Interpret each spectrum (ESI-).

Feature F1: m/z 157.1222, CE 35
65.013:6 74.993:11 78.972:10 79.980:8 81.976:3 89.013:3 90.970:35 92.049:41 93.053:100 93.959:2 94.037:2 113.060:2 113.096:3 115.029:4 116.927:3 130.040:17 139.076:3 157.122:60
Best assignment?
Formula: undetermined. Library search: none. The spectrum may be mixed. RT = 285 s

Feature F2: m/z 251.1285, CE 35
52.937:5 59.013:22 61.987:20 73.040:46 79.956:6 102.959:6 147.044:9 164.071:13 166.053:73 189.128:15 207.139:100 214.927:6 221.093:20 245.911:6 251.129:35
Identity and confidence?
Ion formula probably C14H19O4-. RT = 309 s

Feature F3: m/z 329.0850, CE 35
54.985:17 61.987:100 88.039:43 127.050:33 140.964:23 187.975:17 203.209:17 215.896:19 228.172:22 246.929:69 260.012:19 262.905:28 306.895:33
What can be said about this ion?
Low-mass fragments fit 127.050 C5H7N2O2-, 88.039 C3H6NO2-. Formula: undetermined. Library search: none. RT = 310 s

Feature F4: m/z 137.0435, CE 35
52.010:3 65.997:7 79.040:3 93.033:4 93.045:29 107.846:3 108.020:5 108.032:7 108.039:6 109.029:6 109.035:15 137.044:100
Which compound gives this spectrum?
Low-mass fragments fit 79.040 C2H7O3-. Formula: undetermined. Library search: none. The spectrum may be mixed. RT = 319 s

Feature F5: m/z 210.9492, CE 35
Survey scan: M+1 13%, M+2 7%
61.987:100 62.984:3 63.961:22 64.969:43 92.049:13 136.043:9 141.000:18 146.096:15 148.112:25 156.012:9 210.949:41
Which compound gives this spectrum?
Formula: undetermined. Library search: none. RT = 325 s

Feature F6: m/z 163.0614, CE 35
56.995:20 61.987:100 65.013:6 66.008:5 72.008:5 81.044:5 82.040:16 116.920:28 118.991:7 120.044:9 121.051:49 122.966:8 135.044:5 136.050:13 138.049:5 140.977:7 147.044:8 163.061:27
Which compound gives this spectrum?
Losses from the precursor: HCN to 136.050, C2H2O to 121.051. Low-mass fragments fit 121.051 C5H5N4-, 82.040 C3H4N3-. Formula: undetermined. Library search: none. RT = 347 s

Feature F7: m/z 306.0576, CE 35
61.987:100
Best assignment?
Likely inorganic or metal-containing ion. (p = 0.65). RT = 353 s

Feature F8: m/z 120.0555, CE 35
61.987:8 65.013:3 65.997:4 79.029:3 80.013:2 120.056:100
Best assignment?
Low-mass fragments fit 79.029 C4H3N2-. Formula: undetermined. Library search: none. RT = 359 s

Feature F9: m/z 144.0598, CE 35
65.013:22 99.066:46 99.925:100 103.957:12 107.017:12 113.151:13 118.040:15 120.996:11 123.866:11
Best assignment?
Formula: undetermined. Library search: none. RT = 360 s

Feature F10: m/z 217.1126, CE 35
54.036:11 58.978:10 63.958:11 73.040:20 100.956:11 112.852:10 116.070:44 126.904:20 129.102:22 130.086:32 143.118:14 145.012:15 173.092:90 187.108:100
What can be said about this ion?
Low-mass fragments fit 143.118 C7H15N2O-, 129.102 C6H13N2O-, 73.040 C2H5N2O-. Formula: undetermined. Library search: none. RT = 369 s

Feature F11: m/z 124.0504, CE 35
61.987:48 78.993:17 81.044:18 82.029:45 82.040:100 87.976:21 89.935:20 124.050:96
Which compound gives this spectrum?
Losses from the precursor: C2H2O to 82.040. Low-mass fragments fit 82.040 C3H4N3-, 82.029 C4H4NO-, 81.044 C4H5N2-. Formula: undetermined. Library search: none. The spectrum may be mixed. RT = 401 s

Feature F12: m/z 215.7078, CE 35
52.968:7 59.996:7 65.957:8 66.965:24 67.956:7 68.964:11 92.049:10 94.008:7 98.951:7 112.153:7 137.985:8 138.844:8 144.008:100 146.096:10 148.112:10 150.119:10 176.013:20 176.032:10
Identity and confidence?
Formula: undetermined. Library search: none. RT = 411 s

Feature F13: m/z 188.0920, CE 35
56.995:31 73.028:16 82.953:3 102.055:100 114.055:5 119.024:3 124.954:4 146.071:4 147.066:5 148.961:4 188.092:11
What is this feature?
Low-mass fragments fit 102.055 C4H8NO2-, 73.028 C3H5O2-. Formula: undetermined. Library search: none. RT = 413 s

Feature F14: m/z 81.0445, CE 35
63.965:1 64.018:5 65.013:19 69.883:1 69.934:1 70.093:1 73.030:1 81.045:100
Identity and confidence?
Losses from the precursor: NH3 to 64.018. Low-mass fragments fit 64.018 C4H2N-. Formula: undetermined. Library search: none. RT = 416 s

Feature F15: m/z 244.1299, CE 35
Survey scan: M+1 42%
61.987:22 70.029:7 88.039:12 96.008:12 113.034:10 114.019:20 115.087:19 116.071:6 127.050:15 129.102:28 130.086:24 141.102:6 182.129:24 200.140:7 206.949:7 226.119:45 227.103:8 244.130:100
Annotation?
Losses from the precursor: CO2 to 200.140, C5H7NO3 to 115.087. Low-mass fragments fit 141.102 C7H13N2O-, 130.086 C6H12NO2-, 129.102 C6H13N2O-, 127.050 C5H7N2O2-, 116.071 C5H10NO2-, 115.087 C5H11N2O-, 114.019 C4H4NO3-, 113.034 C4H5N2O2-, 96.008 C4H2NO2-, 88.039 C3H6NO2-, 70.029 C3H4NO-. Formula: undetermined. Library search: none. RT = 418 s

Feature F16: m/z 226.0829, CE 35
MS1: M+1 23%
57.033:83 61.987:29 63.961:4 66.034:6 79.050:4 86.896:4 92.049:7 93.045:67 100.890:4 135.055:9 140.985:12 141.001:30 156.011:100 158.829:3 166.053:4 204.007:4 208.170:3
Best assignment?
Low-mass fragments fit 93.045 C5H5N2-, 92.049 C6H6N-, 66.034 C4H4N-, 57.033 C3H5O-. Formula: undetermined. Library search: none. RT = 425 s

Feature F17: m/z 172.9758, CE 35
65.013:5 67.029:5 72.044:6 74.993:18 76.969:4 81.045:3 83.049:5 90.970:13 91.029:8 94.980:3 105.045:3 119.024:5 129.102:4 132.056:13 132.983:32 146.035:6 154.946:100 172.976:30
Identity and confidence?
Formula: undetermined. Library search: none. The spectrum may be mixed. RT = 448 s

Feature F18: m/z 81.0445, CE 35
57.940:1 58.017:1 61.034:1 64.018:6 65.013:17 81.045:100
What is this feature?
Losses from the precursor: NH3 to 64.018. Low-mass fragments fit 64.018 C4H2N-. Formula: undetermined. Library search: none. RT = 463 s

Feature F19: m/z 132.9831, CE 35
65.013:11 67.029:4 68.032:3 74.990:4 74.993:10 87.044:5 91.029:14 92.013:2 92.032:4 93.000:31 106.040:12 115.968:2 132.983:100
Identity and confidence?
Formula: undetermined. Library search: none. The spectrum may be mixed. RT = 463 s

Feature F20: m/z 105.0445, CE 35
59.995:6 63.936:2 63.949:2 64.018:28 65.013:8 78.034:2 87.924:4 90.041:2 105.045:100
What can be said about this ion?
Low-mass fragments fit 78.034 C5H4N-, 64.018 C4H2N-. Formula: undetermined. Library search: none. RT = 466 s

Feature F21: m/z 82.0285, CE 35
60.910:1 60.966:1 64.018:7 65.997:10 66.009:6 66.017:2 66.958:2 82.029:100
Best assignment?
Losses from the precursor: H2O to 64.018. Low-mass fragments fit 64.018 C4H2N-. Formula: undetermined. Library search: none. The spectrum may be mixed. RT = 473 s

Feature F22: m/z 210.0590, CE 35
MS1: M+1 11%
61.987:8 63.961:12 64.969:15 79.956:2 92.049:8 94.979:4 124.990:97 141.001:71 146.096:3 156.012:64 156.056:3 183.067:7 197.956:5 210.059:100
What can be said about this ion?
Ion formula probably C10H12NO2S-. Likely class: Benzene and substituted derivatives. (p = 0.64). RT = 480 s.
Possible structures for C10H13NO2S [M-H]- (probability): N-but-3-enylbenzenesulfonamide, C=CCCNS(=O)(=O)c1ccccc1, p=51%; other, p=49%
Peaks: 64.969 HO2S-; 92.049 C6H6N-; 141.001 C6H5O2S- (loss of C4H7N); 156.012 C6H6NO2S- (loss of C4H6); 210.059 C10H12NO2S- (precursor)

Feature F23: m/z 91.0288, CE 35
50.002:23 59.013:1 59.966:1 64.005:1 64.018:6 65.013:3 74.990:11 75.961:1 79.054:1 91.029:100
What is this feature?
Low-mass fragments fit 64.018 C4H2N-. Formula: undetermined. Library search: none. The spectrum may be mixed. RT = 482 s

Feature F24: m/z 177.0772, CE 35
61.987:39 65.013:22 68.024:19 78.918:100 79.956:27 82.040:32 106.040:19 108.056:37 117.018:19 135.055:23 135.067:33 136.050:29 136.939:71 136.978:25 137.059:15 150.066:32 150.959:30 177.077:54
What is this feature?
Losses from the precursor: C2H2O to 135.067. Low-mass fragments fit 108.056 C5H6N3-, 106.040 C5H4N3-, 82.040 C3H4N3-, 68.024 C2H2N3-. Formula: undetermined. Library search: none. RT = 496 s

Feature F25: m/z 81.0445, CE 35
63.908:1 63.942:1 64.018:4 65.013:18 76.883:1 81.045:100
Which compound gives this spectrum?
Losses from the precursor: NH3 to 64.018. Low-mass fragments fit 64.018 C4H2N-. Formula: undetermined. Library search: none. RT = 500 s

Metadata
Instrument: Q Exactive
Preparation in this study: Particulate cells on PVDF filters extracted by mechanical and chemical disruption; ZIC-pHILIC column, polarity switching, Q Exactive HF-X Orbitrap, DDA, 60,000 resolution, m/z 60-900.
Latitude and longitude as deposited: 48.15 N, 123.01 W
Treatment: 13C7,15N-labelled homarine
Material: marine particulate matter on filter
Time: 48 hours
Setting: Puget Sound seawater, 8 m depth, summer
Method: HILIC negative mode DDA
Dose: 90 nM
Dataset: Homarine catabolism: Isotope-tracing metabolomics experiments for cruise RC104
